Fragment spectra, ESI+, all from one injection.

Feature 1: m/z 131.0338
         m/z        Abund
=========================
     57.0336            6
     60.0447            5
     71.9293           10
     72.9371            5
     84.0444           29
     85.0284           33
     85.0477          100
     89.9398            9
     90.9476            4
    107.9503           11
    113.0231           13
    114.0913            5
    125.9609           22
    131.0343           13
Mass differences fit H2O to 113.0231, CH2O2 to 85.0284. Fragments: 113.0231 C5H5O3+, 85.0284 C4H5O2+. C5H7O4+; most likely C5H6O4 as [M+H]+. No structure assigned. Much of the strong signal is not assigned to this ion. Retention 203 s.

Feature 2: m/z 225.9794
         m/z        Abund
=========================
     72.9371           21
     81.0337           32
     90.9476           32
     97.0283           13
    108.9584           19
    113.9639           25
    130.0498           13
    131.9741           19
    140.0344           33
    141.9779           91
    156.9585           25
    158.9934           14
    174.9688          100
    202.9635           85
Likely inorganic or metal-containing ion. Confidence 0.80. Retention 204 s.

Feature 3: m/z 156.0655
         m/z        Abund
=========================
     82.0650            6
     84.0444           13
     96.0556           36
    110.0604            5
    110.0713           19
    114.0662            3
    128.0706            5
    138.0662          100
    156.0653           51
Composition C7H10NO3+; not identified further. This scan alone may not settle the call. Retention 205 s.

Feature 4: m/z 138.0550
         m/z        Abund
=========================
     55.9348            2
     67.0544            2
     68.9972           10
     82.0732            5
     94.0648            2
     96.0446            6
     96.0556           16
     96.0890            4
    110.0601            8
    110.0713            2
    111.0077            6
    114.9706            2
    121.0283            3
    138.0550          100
Mass differences fit NH3 to 121.0283, CO to 110.0601, C2H2O to 96.0446, CO2 to 94.0648. Tentative composition C7H8NO2+. Retention 206 s.

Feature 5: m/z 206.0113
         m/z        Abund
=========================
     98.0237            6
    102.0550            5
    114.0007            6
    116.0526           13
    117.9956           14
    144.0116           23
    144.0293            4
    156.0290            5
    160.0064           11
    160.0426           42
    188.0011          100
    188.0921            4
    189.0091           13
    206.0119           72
Mass differences fit H2O to 188.0011, CH2O2 to 160.0064. C6H8NO5S+; most likely C6H7NO5S as [M+H]+. No structure assigned. Class: Carboxylic acids and derivatives. Confidence 0.85. Retention 208 s.
Structure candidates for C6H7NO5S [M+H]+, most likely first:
O=C(O)C1=NC(C(=O)O)CS(=O)C1 (in silico) 0.20
something else 0.80

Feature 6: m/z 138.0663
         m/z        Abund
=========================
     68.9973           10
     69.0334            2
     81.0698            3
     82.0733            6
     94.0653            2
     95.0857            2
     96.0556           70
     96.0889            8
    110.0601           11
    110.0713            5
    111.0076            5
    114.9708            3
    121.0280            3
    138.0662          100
Mass differences fit C2H2O to 96.0556. Tentative composition C6H8N3O+. Confidence 0.81. Retention 209 s.

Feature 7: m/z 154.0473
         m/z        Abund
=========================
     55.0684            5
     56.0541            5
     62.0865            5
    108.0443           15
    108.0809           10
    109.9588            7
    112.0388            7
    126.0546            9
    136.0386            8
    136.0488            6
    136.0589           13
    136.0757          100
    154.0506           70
Fragments with one fitting formula: 112.0388 C5H6NO2+. Retention 210 s.

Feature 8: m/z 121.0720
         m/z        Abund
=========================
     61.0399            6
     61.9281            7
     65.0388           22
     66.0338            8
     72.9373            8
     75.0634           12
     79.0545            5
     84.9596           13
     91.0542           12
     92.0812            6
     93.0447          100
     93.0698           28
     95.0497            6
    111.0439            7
Tentative composition C2H9N4O2+. Another ion of the same compound would help confirm this. Retention 211 s.

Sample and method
Organism: Homo sapiens
Preparation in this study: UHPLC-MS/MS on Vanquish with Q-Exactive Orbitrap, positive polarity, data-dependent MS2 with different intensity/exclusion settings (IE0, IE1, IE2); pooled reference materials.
Material: urine
Method: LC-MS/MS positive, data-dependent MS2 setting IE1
Treatment: nonsmokers
Dataset: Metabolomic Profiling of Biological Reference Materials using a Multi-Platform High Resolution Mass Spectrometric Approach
